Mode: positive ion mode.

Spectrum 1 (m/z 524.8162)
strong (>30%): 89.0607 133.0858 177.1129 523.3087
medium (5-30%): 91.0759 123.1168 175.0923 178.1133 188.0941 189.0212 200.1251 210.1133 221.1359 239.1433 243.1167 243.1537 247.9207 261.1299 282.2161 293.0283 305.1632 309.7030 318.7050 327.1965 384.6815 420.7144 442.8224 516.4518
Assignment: Fragments with one fitting formula: 91.0759 C4H11O2+, 89.0607 C4H9O2+. No confident formula. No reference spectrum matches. Elutes at 3.5 min.

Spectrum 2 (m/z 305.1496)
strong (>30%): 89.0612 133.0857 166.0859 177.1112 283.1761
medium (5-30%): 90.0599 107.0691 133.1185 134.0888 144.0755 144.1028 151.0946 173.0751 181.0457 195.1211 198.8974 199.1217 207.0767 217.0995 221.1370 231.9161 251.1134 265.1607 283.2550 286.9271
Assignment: Fragments with one fitting formula: 107.0691 C4H11O3+, 89.0612 C4H9O2+. No confident formula. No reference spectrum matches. Elutes at 2.9 min.

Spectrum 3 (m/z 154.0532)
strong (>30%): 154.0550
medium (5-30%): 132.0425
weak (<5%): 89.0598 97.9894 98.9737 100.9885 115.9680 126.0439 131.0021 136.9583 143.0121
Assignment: Precursor loses C4H8 to 97.9894. Fragments with one fitting formula: 89.0598 C4H9O2+. No confident formula. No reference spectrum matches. Elutes at 1.5 min.

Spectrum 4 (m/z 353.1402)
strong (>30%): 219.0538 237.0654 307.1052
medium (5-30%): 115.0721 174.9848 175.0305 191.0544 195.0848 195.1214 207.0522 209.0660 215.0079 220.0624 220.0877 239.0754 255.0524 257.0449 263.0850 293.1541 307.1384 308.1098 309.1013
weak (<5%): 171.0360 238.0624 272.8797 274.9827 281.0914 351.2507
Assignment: Tentative formulas, best first: C13H25N2O7S+ (score 0.12, explains 90%). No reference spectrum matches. Elutes at 1.0 min.

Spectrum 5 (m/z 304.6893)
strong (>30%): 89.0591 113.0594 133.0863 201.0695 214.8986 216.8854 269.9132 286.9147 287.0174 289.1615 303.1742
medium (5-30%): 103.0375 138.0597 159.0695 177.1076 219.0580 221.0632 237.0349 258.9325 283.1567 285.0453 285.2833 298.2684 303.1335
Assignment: Fragments with one fitting formula: 103.0375 C4H7O3+, 89.0591 C4H9O2+. No confident formula. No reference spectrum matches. Elutes at 3.0 min.

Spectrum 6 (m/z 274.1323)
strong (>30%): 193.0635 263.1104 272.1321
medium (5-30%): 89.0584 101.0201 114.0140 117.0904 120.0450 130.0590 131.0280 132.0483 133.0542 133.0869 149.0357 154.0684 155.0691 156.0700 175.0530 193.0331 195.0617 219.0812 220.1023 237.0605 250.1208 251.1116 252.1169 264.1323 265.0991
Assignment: Precursor loses 3 H2O to 220.1023. Fragments with one fitting formula: 89.0584 C4H9O2+. No confident formula. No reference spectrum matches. Elutes at 2.8 min.

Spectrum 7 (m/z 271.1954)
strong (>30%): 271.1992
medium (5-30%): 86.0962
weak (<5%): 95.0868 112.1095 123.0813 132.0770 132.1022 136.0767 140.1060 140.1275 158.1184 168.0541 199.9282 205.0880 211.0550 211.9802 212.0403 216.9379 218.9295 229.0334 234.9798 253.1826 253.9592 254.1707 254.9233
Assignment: Precursor loses NH3 to 254.1707. Fragments with one fitting formula: 95.0868 C7H11+, 86.0962 C5H12N+. No confident formula. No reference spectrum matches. Elutes at 2.4 min.

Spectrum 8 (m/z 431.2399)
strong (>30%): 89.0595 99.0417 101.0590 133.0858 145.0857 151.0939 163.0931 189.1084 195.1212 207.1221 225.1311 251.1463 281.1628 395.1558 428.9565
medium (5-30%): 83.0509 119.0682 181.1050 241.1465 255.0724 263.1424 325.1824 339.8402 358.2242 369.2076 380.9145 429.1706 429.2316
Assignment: Fragments with one fitting formula: 89.0595 C4H9O2+, 83.0509 C5H7O+. No confident formula. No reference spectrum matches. Elutes at 2.3 min.

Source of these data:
Organism or sample type: Homo sapiens
MS platform: maXis
Extract: ethanol-water 1:1
Clinical group: healthy
Method: C18 reverse phase, ESI positive, maXis
Material: facial skin swab
Project: Shiseido skin samples
Accession: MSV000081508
